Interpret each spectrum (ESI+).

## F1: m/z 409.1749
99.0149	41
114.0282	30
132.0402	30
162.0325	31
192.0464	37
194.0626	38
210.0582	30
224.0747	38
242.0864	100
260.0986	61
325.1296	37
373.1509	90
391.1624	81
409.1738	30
Losses from the precursor: H2O to 391.1624. Observed at 1.1 min.

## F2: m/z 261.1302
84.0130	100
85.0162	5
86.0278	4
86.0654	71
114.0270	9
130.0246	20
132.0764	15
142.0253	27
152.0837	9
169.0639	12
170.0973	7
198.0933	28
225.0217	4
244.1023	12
Losses from the precursor: NH3 to 244.1023. Observed at 1.2 min.

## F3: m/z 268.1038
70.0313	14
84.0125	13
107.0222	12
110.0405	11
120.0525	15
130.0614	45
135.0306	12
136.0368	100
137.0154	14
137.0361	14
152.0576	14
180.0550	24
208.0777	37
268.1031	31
Unassigned. Observed at 1.2 min.

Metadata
Sample origin: Amanita gemmata
MS platform: impact HD
Setting: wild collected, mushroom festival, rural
Extract: methanol
Material: mushroom fruiting body tissue
Dataset: Mount Pisgah Mushrooms 2019 Samples
Tags: Mushrooms, Mount Pisgah
